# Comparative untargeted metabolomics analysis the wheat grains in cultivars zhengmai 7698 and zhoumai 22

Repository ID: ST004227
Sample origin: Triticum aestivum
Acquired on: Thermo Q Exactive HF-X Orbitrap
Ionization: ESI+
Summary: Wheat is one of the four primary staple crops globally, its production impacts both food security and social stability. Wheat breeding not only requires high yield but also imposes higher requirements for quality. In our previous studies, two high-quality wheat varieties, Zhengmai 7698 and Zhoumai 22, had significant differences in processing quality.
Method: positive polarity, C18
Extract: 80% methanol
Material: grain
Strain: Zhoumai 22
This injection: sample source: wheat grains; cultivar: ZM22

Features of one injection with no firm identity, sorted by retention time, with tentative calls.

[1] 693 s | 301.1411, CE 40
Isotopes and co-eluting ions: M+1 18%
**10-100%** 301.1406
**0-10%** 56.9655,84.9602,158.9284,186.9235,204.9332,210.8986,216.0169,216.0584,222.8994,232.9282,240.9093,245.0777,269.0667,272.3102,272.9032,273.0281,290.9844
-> Tentative composition C16H22NaO4+. This scan alone may not settle the call.

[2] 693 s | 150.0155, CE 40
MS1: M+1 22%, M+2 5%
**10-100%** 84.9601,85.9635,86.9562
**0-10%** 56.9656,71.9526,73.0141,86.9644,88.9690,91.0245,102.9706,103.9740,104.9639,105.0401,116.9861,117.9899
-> Likely inorganic or metal-containing ion.

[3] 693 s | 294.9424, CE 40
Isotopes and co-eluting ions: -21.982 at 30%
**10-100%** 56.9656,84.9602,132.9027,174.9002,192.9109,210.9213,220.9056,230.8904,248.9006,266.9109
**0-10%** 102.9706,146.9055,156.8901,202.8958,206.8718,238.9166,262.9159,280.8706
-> Likely inorganic or metal-containing ion.

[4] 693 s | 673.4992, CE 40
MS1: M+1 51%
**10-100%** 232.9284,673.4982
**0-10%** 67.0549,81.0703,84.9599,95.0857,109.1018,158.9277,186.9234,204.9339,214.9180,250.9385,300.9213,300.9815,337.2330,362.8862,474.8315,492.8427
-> Likely inorganic or metal-containing ion.

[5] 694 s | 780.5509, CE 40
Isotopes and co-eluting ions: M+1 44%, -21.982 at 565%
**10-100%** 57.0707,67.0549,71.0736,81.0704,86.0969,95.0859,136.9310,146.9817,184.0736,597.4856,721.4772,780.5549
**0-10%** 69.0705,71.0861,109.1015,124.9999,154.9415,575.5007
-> Likely formula C42H80NO8P ([M+Na]+, ion C42H80NNaO8P+). Likely class: Glycerophospholipids.
Peaks:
780.5549 precursor
721.4772 C39H71NaO8P+ (loss of C3H9N)
575.5007 C35H68NaO4+
146.9817 C2H5NaO4P+
109.1015 C8H13+
95.0859 C7H11+
86.0969 C5H12N+
81.0704 C6H9+
71.0861 C5H11+
69.0705 C5H9+
67.0549 C5H7+
57.0707 C4H9+

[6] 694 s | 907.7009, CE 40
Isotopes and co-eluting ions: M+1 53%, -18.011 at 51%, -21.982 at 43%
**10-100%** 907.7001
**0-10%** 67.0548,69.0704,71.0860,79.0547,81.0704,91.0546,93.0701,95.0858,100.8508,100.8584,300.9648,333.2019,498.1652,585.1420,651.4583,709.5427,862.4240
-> By mass alone: 95.0858 C7H11+, 93.0701 C7H9+, 91.0546 C7H7+, 81.0704 C6H9+, 79.0547 C6H7+, 71.0860 C5H11+, 69.0704 C5H9+, 67.0548 C5H7+. No formula scored well. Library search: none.

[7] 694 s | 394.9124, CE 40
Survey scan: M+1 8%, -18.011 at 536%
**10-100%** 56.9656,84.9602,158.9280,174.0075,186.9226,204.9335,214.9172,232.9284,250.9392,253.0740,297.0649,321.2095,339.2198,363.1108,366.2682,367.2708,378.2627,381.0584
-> No formula scored well. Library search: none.

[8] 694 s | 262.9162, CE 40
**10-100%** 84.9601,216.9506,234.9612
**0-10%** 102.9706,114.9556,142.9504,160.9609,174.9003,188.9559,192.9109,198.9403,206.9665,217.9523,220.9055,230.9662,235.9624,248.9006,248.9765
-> Likely inorganic or metal-containing ion. The spectrum may be mixed.

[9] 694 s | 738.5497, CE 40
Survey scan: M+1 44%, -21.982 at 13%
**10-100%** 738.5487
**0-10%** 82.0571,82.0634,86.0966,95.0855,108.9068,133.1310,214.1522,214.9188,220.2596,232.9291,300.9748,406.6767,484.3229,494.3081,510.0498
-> Tentative composition C40H77NNaO9+. This scan alone may not settle the call.

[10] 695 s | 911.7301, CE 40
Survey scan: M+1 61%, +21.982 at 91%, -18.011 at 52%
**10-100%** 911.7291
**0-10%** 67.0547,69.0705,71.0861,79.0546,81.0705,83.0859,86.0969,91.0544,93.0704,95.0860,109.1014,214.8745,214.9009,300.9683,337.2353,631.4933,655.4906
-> By mass alone: 109.1014 C8H13+, 95.0860 C7H11+, 93.0704 C7H9+, 91.0544 C7H7+, 86.0969 C5H12N+, 83.0859 C6H11+, 81.0705 C6H9+, 79.0546 C6H7+, 71.0861 C5H11+, 69.0705 C5H9+, 67.0547 C5H7+. No formula scored well. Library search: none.

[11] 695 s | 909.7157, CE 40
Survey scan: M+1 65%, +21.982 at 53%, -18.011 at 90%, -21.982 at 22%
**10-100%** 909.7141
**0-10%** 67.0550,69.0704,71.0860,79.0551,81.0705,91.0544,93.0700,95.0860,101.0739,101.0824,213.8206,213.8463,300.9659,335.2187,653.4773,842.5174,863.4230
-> By mass alone: 101.0824 C3H9N4+, 95.0860 C7H11+, 93.0700 C7H9+, 91.0544 C7H7+, 81.0705 C6H9+, 79.0551 C6H7+, 71.0860 C5H11+, 69.0704 C5H9+, 67.0550 C5H7+. No formula scored well. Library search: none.

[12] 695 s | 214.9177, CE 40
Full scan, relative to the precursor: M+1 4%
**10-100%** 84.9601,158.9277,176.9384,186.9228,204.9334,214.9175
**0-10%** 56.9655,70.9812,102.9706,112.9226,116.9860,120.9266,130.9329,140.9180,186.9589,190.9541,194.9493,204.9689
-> Likely inorganic or metal-containing ion.

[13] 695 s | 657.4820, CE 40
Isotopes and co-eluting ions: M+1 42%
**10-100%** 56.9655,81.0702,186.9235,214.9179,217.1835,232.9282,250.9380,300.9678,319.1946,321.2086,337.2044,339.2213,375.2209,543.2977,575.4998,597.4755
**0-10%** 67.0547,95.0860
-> By mass alone: 95.0860 C7H11+, 81.0702 C6H9+, 67.0547 C5H7+. No formula scored well. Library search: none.

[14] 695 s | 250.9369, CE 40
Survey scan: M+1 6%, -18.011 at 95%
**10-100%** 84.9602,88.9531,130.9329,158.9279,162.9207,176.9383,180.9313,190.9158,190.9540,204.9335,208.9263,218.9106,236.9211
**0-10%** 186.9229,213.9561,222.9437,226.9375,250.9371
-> Likely inorganic or metal-containing ion.

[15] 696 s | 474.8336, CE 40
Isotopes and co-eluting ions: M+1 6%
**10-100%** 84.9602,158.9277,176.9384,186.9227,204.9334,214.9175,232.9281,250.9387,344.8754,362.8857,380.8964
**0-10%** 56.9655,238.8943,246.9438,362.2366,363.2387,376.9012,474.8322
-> Likely inorganic or metal-containing ion.
